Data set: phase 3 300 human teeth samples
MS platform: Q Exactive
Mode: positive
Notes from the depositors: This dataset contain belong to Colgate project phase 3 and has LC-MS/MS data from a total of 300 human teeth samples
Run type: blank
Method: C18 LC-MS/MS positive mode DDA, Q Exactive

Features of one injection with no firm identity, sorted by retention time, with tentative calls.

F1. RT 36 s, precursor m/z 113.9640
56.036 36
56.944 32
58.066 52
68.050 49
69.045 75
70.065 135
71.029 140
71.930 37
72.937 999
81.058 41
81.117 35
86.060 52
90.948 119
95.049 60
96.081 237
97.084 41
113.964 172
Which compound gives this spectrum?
Likely iron adduct ion: FeC2H4NO+.

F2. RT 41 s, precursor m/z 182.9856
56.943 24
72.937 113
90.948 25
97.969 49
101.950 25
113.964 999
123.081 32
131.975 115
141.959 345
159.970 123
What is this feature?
Reads as inorganic or metal-containing ion.

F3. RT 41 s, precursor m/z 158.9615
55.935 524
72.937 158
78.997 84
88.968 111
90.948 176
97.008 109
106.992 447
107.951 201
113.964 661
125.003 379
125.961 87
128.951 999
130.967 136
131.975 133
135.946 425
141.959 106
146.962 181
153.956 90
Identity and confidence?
Reads as inorganic or metal-containing ion.

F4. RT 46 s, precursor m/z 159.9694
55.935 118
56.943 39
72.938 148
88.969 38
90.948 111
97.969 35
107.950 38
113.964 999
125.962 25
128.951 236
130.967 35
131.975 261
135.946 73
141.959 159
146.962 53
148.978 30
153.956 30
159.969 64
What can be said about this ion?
Reads as inorganic or metal-containing ion.

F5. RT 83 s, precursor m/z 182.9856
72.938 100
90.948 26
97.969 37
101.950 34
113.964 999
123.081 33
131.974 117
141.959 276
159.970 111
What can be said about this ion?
Reads as inorganic or metal-containing ion.

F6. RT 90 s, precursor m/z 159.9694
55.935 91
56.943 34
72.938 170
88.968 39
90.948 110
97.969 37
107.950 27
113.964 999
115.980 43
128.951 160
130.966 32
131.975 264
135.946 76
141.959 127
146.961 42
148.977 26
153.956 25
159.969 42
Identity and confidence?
Reads as inorganic or metal-containing ion.

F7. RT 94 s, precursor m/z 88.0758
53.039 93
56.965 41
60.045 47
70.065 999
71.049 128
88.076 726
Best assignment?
Likely formula C4H9NO ([M+H]+, ion C4H10NO+). A better scan would help confirm this.
Possible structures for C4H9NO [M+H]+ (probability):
  3-iminobutan-2-ol, CC(=N)C(C)O (12%)
  4-iminobutan-2-ol, CC(O)CC=N (7%)
  4-iminobutan-1-ol, N=CCCCO (5%)
  not listed (76%)
Peak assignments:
  88.076: C4H10NO+ precursor
  71.049: C4H7O+ (NH3 lost)
  70.065: C4H8N+ (H2O lost)
  60.045: C2H6NO+ (C2H4 lost)
  53.039: C4H5+ (H2O + NH3 lost)

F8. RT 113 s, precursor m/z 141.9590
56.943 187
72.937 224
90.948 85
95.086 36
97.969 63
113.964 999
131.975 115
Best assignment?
Reads as inorganic or metal-containing ion.

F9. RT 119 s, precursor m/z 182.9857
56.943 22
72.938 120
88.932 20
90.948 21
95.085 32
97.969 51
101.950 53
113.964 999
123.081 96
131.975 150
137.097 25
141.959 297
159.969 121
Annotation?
Reads as inorganic or metal-containing ion.

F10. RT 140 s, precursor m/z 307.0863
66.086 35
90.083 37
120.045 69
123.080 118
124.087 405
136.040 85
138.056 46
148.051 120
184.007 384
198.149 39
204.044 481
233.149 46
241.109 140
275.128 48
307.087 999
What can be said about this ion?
[M+H]+ of C13H14N4O3S, probably Cc1cc(C)nc(NS(=O)(=O)c2ccc(NC=O)cc2)n1.
Possible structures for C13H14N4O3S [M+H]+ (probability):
  Cc1cc(C)nc(NS(=O)(=O)c2ccc(NC=O)cc2)n1 (72%)
  not listed (28%)
Peak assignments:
  307.087: C13H15N4O3S+ precursor
  241.109: C13H13N4O+ (H2O2S lost)
  204.044: C6H10N3O3S+
  184.007: C7H6NO3S+ from *S(=O)(=O)c1ccc(NC=O)cc1
  148.051: C7H6N3O+
  138.056: C7H8NO2+
  136.040: C7H6NO2+
  124.087: C6H10N3+ from *Nc1nc(C)cc(C)n1
  123.080: C6H9N3+•
  120.045: C7H6NO+ from *c1ccc(NC=O)cc1

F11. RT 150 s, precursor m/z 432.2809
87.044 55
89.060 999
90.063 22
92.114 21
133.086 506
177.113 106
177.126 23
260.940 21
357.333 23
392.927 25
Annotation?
[M+NH4]+ of C18H38O10, probably Nonaethylene glycol, OCCOCCOCCOCCOCCOCCOCCOCCOCCO. Likely class: Organooxygen compounds.
Possible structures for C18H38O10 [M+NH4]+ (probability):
  Nonaethylene glycol, OCCOCCOCCOCCOCCOCCOCCOCCOCCO (86%)
  not listed (14%)
Peak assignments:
  177.113: C8H17O4+ from *CCOCCOCCOCCO
  133.086: C6H13O3+ from *CCOCCOCCO
  89.060: C4H9O2+ from *CCOCCO
  87.044: C4H7O2+

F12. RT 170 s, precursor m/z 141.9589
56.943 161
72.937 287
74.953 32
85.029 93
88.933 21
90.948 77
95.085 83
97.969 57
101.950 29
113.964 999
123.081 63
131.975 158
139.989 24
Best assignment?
Likely iron adduct ion: FeC3H4NO2+.

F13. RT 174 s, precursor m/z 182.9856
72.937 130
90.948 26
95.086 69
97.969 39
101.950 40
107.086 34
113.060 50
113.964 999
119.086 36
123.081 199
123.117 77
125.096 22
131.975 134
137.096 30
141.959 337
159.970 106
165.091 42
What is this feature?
Reads as inorganic or metal-containing ion.

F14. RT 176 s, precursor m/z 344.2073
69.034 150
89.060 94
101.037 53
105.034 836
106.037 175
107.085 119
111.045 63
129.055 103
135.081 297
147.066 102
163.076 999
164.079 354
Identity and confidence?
Likely formula C17H26O6 ([M+NH4]+, ion C17H30NO6+).
Peak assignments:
  163.076: C10H11O2+
  147.066: C6H11O4+
  135.081: C9H11O+
  129.055: C6H9O3+
  111.045: C6H7O2+
  107.085: C8H11+
  105.034: C7H5O+
  89.060: C4H9O2+
  69.034: C4H5O+

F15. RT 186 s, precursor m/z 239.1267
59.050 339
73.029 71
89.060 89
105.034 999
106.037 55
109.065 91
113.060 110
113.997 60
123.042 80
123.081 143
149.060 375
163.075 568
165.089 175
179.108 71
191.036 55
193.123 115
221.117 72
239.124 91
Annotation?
Low-mass fragments fit 123.081 C8H11O+, 113.060 C6H9O2+, 109.065 C7H9O+, 89.060 C4H9O2+, 73.029 C3H5O2+, 59.050 C3H7O+.

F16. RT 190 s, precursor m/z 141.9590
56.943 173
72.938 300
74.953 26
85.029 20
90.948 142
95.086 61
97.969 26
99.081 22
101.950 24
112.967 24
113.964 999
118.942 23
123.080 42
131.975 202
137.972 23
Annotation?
Reads as inorganic or metal-containing ion.

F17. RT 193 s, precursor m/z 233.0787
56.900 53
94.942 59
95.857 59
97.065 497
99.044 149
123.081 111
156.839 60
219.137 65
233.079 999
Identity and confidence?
Best ion formula, uncertain: C11H14NaO4+.
Possible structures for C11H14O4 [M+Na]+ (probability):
  ethyl 2-(4-hydroxyphenoxy)propanoate, CCOC(=O)C(C)Oc1ccc(O)cc1 (13%)
  not listed (87%)
Peak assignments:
  233.079: C11H14NaO4+ precursor
  123.081: C8H11O+
  99.044: C5H7O2+
  97.065: C6H9O+

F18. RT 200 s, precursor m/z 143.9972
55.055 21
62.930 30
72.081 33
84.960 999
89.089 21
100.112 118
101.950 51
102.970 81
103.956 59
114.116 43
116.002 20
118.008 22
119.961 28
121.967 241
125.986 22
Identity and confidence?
Reads as inorganic or metal-containing ion. A better scan would help confirm this.

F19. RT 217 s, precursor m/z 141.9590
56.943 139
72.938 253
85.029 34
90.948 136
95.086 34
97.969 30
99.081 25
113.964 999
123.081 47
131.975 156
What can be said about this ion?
Reads as inorganic or metal-containing ion.

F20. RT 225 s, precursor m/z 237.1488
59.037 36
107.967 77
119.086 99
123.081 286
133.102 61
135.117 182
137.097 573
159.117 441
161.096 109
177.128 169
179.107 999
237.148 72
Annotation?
Likely formula C14H20O3 ([M+H]+, ion C14H21O3+).
Possible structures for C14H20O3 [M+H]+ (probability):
  CC(=O)C=C(C)C12OOC(C=C1C)CC2(C)C (47%)
  CC(=O)C=C(C)C12OC1(C)C1OC1CC2(C)C (12%)
  4-[5-(4-oxopentan-2-yl)furan-2-yl]pentan-2-one, CC(=O)CC(C)c1ccc(C(C)CC(C)=O)o1 (10%)
  not listed (31%)
Peak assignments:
  237.148: C14H21O3+ precursor
  179.107: C11H15O2+ (C3H6O lost)
  177.128: C12H17O+ (C2H4O2 lost)
  161.096: C11H13O+ (C3H8O2 lost)
  159.117: C12H15+ (C2H6O3 lost)
  137.097: C9H13O+
  135.117: C10H15+
  133.102: C10H13+
  123.081: C8H11O+
  119.086: C9H11+

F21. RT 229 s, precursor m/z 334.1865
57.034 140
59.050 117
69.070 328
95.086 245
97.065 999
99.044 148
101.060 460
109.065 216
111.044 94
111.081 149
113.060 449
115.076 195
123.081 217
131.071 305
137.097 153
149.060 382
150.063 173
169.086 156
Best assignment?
Likely formula C15H24O7 ([M+NH4]+, ion C15H28NO7+).
Possible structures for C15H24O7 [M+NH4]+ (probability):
  CC1(C)OCC(C2OC(C)(C)OC2C2OC(C)(C)OC2=O)O1 (11%)
  not listed (89%)
Peak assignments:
  169.086: C9H13O3+
  149.060: C9H9O2+
  137.097: C9H13O+
  131.071: C6H11O3+
  123.081: C8H11O+
  115.076: C6H11O2+
  113.060: C6H9O2+
  111.081: C7H11O+
  111.044: C6H7O2+
  109.065: C7H9O+
  101.060: C5H9O2+
  99.044: C5H7O2+
  97.065: C6H9O+
  95.086: C7H11+
  69.070: C5H9+
  59.050: C3H7O+
  57.034: C3H5O+

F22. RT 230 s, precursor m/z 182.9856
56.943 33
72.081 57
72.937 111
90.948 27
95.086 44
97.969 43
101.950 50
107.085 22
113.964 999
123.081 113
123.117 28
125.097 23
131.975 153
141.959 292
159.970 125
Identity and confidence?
Reads as inorganic or metal-containing ion.

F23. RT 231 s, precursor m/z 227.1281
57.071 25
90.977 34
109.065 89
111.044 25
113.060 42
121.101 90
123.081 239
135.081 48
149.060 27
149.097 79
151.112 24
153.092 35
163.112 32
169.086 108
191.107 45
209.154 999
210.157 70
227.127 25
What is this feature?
Likely formula C12H18O4 ([M+H]+, ion C12H19O4+). Some main peaks are unassigned, so the spectrum may be mixed.

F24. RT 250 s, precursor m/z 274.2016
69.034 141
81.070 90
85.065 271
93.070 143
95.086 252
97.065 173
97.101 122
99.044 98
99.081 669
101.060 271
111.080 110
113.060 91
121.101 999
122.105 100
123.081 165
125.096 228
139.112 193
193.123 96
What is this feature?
Likely formula C14H24O4 ([M+NH4]+, ion C14H28NO4+).
Peak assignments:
  193.123: C12H17O2+ (C2H11NO2 lost)
  139.112: C9H15O+
  125.096: C8H13O+
  123.081: C8H11O+
  121.101: C9H13+
  113.060: C6H9O2+
  111.080: C7H11O+
  101.060: C5H9O2+
  99.081: C6H11O+
  99.044: C5H7O2+
  97.101: C7H13+
  97.065: C6H9O+
  95.086: C7H11+
  93.070: C7H9+
  85.065: C5H9O+
  81.070: C6H9+
  69.034: C4H5O+

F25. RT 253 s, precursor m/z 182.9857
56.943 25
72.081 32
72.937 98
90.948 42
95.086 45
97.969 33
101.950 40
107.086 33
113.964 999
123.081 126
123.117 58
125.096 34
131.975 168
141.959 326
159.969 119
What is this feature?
Reads as inorganic or metal-containing ion.
